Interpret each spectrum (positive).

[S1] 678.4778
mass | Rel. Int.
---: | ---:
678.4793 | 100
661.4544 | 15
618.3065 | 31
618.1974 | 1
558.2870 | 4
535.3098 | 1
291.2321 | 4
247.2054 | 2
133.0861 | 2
Ion formula C35H68NO11+; adduct and structure open. RT 79 s.

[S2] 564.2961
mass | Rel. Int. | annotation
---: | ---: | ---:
564.2963 | 34 | C33H42NO7+ (precursor)
547.2689 | 100 | C33H39O7+ loss of NH3
534.2928 | 6 | 
515.3113 | 4 | 
413.1953 | 14 | C24H29O6+ loss of C9H13NO
279.1195 | 11 | 
133.0650 | 8 | C9H9O+
119.0848 | 36 | C9H11+
Ion formula probably C33H42NO7+. Estimated probability 0.57. RT 90 s.

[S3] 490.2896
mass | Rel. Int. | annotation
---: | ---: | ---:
490.2904 | 100 | C22H46NNaO7P+ (precursor)
455.2348 | 2 | 
431.2161 | 47 | C19H37NaO7P+ loss of C3H9N
329.2642 | 4 | 
328.2575 | 6 | 
327.2578 | 3 | 
285.2435 | 2 | C17H33O3+
146.9792 | 2 | 
104.1052 | 6 | 
Probably LPC 14:0, C22H46NO7P, as [M+Na]+. Another ion of the same compound would help confirm this. Estimated probability 0.81. RT 64 s.

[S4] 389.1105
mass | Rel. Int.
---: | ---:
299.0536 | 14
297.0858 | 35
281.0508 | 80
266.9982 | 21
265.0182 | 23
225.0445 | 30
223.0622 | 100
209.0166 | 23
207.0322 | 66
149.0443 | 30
Reads as siloxane background ion. Estimated probability 0.95. RT 83 s.

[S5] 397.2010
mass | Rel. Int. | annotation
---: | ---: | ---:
397.2007 | 100 | C24H29O5+ (precursor)
263.1274 | 36 | C15H19O4+ loss of C9H10O
207.1011 | 32 | C12H15O3+ loss of C12H14O2
199.1114 | 8 | C14H15O+ loss of C10H14O4
171.1147 | 5 | 
149.0954 | 6 | C10H13O+
135.0804 | 41 | C9H11O+
133.0644 | 19 | C9H9O+
119.0853 | 26 | C9H11+
107.0855 | 16 | C8H11+
Ion formula probably C24H29O5+. Estimated probability 0.58. RT 68 s.
Candidates for C24H30O6 [M+H-H2O]+, with the chance of each: Dimethyldibenzylidene sorbitol, Cc1ccc(C2OC3COC(c4ccc(C)c(C)c4)OC3C(C(O)CO)O2)cc1C, p=0.10; Cc1cc(C)cc(C2OC3COC(c4cc(C)cc(C)c4)OC3C(C(O)CO)O2)c1, p=0.03; something else, p=0.87

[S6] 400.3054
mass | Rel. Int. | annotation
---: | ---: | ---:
400.3037 | 54 | C22H42NO5+ (precursor)
383.2776 | 87 | C22H39O5+ loss of NH3
383.1931 | 8 | 
271.1541 | 100 | C14H23O5+ loss of C8H19N
249.1130 | 32 | 
233.1183 | 27 | 
165.0900 | 14 | C10H13O2+
133.0843 | 9 | 
133.0645 | 49 | C9H9O+
121.0641 | 20 | C8H9O+
Tentatively Triton X-45(n=4), CC(C)(C)CC(C)(C)c1ccc(OCCOCCOCCOCCO)cc1 (C22H38O5, [M+NH4]+). Estimated probability 0.56. RT 74 s.
Candidates for C22H38O5 [M+NH4]+, with the chance of each: Triton X-45(n=4), CC(C)(C)CC(C)(C)c1ccc(OCCOCCOCCOCCO)cc1, p=0.56; CCCCCC(C)(C)c1ccc(OCCOCCOCCOCCO)cc1, p=0.03; something else, p=0.41

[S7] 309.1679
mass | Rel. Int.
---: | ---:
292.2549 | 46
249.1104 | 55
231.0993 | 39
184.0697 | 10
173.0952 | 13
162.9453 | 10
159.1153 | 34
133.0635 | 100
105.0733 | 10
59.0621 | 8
Ion formula probably C17H25O5+. This scan alone may not settle the call. RT 76 s.

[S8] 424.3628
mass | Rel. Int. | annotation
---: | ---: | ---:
424.3643 | 64 | C22H50NO6+ (precursor)
407.3360 | 44 | C22H47O6+ loss of NH3
239.1492 | 100 | C10H23O6+ loss of C12H27N
177.1117 | 6 | 
133.0861 | 23 | 
89.0605 | 17 | 
Likely Laureth-5, CCCCCCCCCCCCOCCOCCOCCOCCOCCO or a close isomer (C22H46O6, [M+NH4]+). Estimated probability 0.78. RT 104 s.
Candidates for C22H46O6 [M+NH4]+, with the chance of each: Laureth-5, CCCCCCCCCCCCOCCOCCOCCOCCOCCO, p=0.78; CCCCCCCCCCC(C)OCCOCCOCCOCCOCCO, p=0.04; something else, p=0.18

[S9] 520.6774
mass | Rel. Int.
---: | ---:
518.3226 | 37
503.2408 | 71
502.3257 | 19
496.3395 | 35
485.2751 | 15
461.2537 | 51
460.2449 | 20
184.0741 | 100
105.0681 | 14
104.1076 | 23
Small ions: 104.1076 C5H14NO+. Often a marker: 104.1076 (choline); isomers are possible. RT 104 s.

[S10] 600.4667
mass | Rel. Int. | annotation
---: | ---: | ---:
600.4686 | 100 | C30H66NO10+ (precursor)
583.4396 | 5 | C30H63O10+ loss of NH3
518.3211 | 11 | 
459.2497 | 5 | 
437.2029 | 2 | 
415.2543 | 36 | C18H39O10+ loss of C12H27N
221.1386 | 2 | C10H21O5+
177.1123 | 5 | C8H17O4+
133.0859 | 9 | C6H13O3+
89.0611 | 5 | 
Tentatively Polidocanol, CCCCCCCCCCCCOCCOCCOCCOCCOCCOCCOCCOCCOCCO or a related isomer (C30H62O10, [M+NH4]+). Estimated probability 0.66. RT 97 s.
Candidates for C30H62O10 [M+NH4]+, with the chance of each: Polidocanol, CCCCCCCCCCCCOCCOCCOCCOCCOCCOCCOCCOCCOCCO, p=0.66; CCCCCCCCCCC(C)OCCOCCOCCOCCOCCOCCOCCOCCOCCO (in silico), p=0.03; something else, p=0.31

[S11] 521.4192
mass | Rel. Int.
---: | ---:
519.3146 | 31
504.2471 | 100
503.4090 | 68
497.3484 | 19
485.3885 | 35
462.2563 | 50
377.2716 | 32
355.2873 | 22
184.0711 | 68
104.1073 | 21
Mass differences fit H2O to 503.4090. Small ions: 104.1073 C5H14NO+. Often a marker: 104.1073 (choline); isomers are possible. RT 102 s.

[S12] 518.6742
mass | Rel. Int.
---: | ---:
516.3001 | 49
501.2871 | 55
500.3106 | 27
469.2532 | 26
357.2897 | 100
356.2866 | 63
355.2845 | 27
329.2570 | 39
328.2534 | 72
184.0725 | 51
Not annotated. RT 76 s.

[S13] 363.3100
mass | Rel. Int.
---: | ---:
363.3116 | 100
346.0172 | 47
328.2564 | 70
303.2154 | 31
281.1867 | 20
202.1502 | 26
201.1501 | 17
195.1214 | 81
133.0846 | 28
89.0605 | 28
Ion formula probably C20H43O5+. RT 109 s.

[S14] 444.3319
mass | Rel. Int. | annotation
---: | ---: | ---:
444.3304 | 97 | C24H46NO6+ (precursor)
427.3040 | 100 | C24H43O6+ loss of NH3
427.2063 | 7 | 
315.1789 | 62 | C16H27O6+ (*c1ccc(OCCOCCOCCOCCOCCO)cc1)
277.2139 | 9 | 
233.1921 | 7 | 
177.1126 | 4 | 
165.0917 | 11 | C10H13O2+
133.0861 | 8 | 
121.0649 | 9 | C8H9O+
[M+NH4]+ of C24H42O6, probably CC(C)(C)CC(C)(C)c1ccc(OCCOCCOCCOCCOCCO)cc1. Estimated probability 0.73. RT 72 s.
Candidates for C24H42O6 [M+NH4]+, with the chance of each: CC(C)(C)CC(C)(C)c1ccc(OCCOCCOCCOCCOCCO)cc1, p=0.73; CCCCCC(C)(C)c1ccc(OCCOCCOCCOCCOCCO)cc1, p=0.05; something else, p=0.22

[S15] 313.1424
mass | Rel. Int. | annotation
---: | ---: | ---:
313.1404 | 15 | C19H21O4+ (precursor)
295.2243 | 4 | 
271.9416 | 9 | 
253.1414 | 4 | 
239.0674 | 16 | 
215.1429 | 12 | C15H19O+ loss of C4H2O3
205.0817 | 19 | 
149.0230 | 100 | C8H5O3+ loss of C11H16O
121.0264 | 7 | 
91.0544 | 75 | C7H7+
Likely Benzyl butyl phthalate, CCCCOC(=O)c1ccccc1C(=O)OCc1ccccc1 or a close isomer (C19H20O4, [M+H]+). Estimated probability 0.80. RT 65 s.
Candidates for C19H20O4 [M+H]+, with the chance of each: Benzyl butyl phthalate, CCCCOC(=O)c1ccccc1C(=O)OCc1ccccc1, p=0.44; something else, p=0.56

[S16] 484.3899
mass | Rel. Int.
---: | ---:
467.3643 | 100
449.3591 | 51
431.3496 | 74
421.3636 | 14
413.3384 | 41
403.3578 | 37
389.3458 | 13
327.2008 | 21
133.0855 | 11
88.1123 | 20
Mass differences fit NH3 to 467.3643. Small ions: 88.1123 C5H14N+. RT 69 s.

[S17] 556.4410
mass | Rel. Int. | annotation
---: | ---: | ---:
556.4427 | 100 | C28H62NO9+ (precursor)
539.4209 | 12 | 
526.3059 | 3 | 
521.4218 | 14 | 
503.4110 | 5 | 
498.3459 | 13 | 
371.2281 | 47 | C16H35O9+ loss of C12H27N
177.1123 | 7 | C8H17O4+
133.0860 | 13 | C6H13O3+
89.0609 | 7 | 
Tentatively Octaethylene glycol monododecyl ether, CCCCCCCCCCCCOCCOCCOCCOCCOCCOCCOCCOCCO or a related isomer (C28H58O9, [M+NH4]+). Estimated probability 0.60. RT 99 s.
Candidates for C28H58O9 [M+NH4]+, with the chance of each: Octaethylene glycol monododecyl ether, CCCCCCCCCCCCOCCOCCOCCOCCOCCOCCOCCOCCO, p=0.60; CCCCCCCCCCC(C)OCCOCCOCCOCCOCCOCCOCCOCCO (in silico), p=0.03; something else, p=0.37

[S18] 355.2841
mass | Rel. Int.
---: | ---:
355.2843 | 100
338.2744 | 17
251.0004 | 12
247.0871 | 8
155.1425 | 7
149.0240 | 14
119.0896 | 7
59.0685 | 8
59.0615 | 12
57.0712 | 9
No confident match or formula. RT 71 s.

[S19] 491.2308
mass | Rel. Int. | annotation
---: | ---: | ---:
491.2322 | 34 | C23H41O7P2+ (precursor)
435.1683 | 100 | C19H33O7P2+ loss of C4H8
379.1067 | 17 | C15H25O7P2+ loss of C8H16
229.0017 | 45 | C5H11O6P2+
183.0415 | 22 | 
165.0305 | 12 | C5H10O4P+
Ion formula probably C23H41O7P2+. Estimated probability 0.59. RT 107 s.

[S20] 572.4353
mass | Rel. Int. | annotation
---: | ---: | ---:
572.4366 | 100 | C28H62NO10+ (precursor)
555.4103 | 18 | C28H59O10+ loss of NH3
537.4154 | 4 | 
415.2522 | 10 | C18H39O10+ loss of C10H23N
411.3466 | 9 | C25H47O4+ loss of C3H15NO6
383.3148 | 22 | 
355.2836 | 7 | 
274.2704 | 3 | 
133.0856 | 5 | C6H13O3+
89.0617 | 3 | 
Likely formula C28H58O10 ([M+NH4]+, ion C28H62NO10+). Likely class: Organooxygen compounds. Estimated probability 0.88. RT 65 s.
Candidates for C28H58O10 [M+NH4]+, with the chance of each: CCCCCCCCCCOCCOCCOCCOCCOCCOCCOCCOCCOCCO, p=0.41; CC(C)CCCCCCCOCCOCCOCCOCCOCCOCCOCCOCCOCCO, p=0.05; CCCCCCC(CCC)OCCOCCOCCOCCOCCOCCOCCOCCOCCO, p=0.04; CCCCCCCCC(C)OCCOCCOCCOCCOCCOCCOCCOCCOCCO (in silico), p=0.03; something else, p=0.47

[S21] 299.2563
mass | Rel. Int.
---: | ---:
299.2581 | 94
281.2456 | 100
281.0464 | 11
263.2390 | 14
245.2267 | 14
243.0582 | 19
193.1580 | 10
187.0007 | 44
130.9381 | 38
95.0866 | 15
Ion formula C18H35O3+; adduct and structure open. This scan alone may not settle the call. RT 63 s.

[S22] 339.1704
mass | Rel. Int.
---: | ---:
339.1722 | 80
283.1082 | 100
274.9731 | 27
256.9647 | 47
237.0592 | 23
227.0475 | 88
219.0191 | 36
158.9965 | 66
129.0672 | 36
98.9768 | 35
Mass differences fit C4H8 to 283.1082. RT 66 s.

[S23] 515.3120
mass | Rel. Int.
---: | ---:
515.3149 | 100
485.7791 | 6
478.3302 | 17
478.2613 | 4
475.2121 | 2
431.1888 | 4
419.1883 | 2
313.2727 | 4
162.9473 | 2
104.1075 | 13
Small ions: 104.1075 C5H14NO+. Often a marker: 104.1075 (choline); isomers are possible. RT 96 s.

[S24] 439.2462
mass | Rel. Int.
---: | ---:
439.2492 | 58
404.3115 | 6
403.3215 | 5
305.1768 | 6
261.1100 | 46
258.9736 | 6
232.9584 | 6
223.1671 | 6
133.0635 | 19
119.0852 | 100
Small ions: 119.0852 C9H11+. RT 61 s.

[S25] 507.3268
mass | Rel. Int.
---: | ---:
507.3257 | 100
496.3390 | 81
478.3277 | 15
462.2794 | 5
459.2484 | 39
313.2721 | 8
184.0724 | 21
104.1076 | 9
Ion formula probably C27H48NaO7+. Another ion of the same compound would help confirm this. RT 91 s.

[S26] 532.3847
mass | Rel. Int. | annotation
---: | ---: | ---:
532.3824 | 100 | C28H54NO8+ (precursor)
515.3566 | 40 | C28H51O8+ loss of NH3
497.3388 | 6 | 
473.2020 | 13 | 
403.2316 | 10 | C20H35O8+ (*c1ccc(OCCOCCOCCOCCOCCOCCOCCO)cc1)
321.2388 | 5 | 
277.2148 | 10 | C18H29O2+ (*CCOCCOc1ccc(C(C)(C)CC(C)(C)C)cc1)
233.1909 | 4 | C16H25O+ (*CCOc1ccc(C(C)(C)CC(C)(C)C)cc1)
133.0857 | 6 | 
104.1074 | 3 | 
[M+NH4]+ of C28H50O8, probably CC(C)(C)CC(C)(C)c1ccc(OCCOCCOCCOCCOCCOCCOCCO)cc1. Likely class: Benzene and substituted derivatives. Estimated probability 0.71. RT 69 s.
Candidates for C28H50O8 [M+NH4]+, with the chance of each: CC(C)(C)CC(C)(C)c1ccc(OCCOCCOCCOCCOCCOCCOCCO)cc1, p=0.71; CCCCCC(C)(C)c1ccc(OCCOCCOCCOCCOCCOCCOCCO)cc1, p=0.03; something else, p=0.26

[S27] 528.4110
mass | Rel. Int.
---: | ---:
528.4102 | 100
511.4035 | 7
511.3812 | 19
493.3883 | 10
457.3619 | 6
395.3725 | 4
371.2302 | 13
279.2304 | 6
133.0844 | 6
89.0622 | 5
Ion formula C26H58NO9+; adduct and structure open. This scan alone may not settle the call. RT 66 s.

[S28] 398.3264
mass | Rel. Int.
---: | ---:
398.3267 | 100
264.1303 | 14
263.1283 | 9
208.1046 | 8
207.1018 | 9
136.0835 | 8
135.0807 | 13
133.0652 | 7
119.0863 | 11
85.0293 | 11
Ion formula probably C23H44NO4+. RT 66 s.

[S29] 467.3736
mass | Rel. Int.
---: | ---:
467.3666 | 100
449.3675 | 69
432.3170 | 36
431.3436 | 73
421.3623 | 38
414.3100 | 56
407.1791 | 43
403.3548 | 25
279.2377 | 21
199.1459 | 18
Ion formula probably C28H51O5+. RT 74 s.

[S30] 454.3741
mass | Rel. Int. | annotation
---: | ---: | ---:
454.3717 | 100 | C23H52NO7+ (precursor)
437.3481 | 33 | C23H49O7+ loss of NH3
413.2646 | 4 | 
401.3341 | 4 | 
283.1745 | 71 | C12H27O7+ loss of C11H25N
239.1487 | 3 | C10H23O6+
177.1122 | 8 | C8H17O4+
149.0226 | 7 | 
133.0860 | 15 | C6H13O3+
89.0603 | 11 | C4H9O2+
Tentatively CCCCCCCCCCCOCCOCCOCCOCCOCCOCCO or a related isomer (C23H48O7, [M+NH4]+). Likely class: Organooxygen compounds. Estimated probability 0.50. RT 82 s.
Candidates for C23H48O7 [M+NH4]+, with the chance of each: CCCCCCCCCCCOCCOCCOCCOCCOCCOCCO, p=0.39; CCCCCCCCCC(C)OCCOCCOCCOCCOCCOCCO (in silico), p=0.03; something else, p=0.58

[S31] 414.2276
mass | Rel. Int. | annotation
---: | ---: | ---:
397.2003 | 100 | C24H29O5+ loss of NH3
263.1268 | 20 | C15H19O4+ loss of C9H13NO
207.1012 | 12 | C12H15O3+
199.1099 | 4 | 
135.0800 | 13 | C9H11O+
133.0649 | 8 | C9H9O+
119.0857 | 12 | C9H11+
Likely formula C24H28O5 ([M+NH4]+, ion C24H32NO5+). Estimated probability 0.86. RT 74 s.

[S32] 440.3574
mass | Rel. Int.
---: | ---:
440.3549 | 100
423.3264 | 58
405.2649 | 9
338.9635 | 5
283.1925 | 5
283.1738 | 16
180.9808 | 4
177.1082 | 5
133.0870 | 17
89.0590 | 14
Ion formula C22H50NO7+; adduct and structure open. This scan alone may not settle the call. RT 72 s.

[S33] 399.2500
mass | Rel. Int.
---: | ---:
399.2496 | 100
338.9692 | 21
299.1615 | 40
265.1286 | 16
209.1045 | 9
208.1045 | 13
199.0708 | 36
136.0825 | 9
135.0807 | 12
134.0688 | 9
Likely Tri(butoxyethyl)phosphate, CCCCOCCOP(=O)(OCCOCCCC)OCCOCCCC or a close isomer (C18H39O7P, [M+H]+). RT 71 s.

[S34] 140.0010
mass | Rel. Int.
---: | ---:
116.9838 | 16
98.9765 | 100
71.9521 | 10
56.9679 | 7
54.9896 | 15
Reads as inorganic or metal-containing ion. Estimated probability 0.80. RT 73 s.

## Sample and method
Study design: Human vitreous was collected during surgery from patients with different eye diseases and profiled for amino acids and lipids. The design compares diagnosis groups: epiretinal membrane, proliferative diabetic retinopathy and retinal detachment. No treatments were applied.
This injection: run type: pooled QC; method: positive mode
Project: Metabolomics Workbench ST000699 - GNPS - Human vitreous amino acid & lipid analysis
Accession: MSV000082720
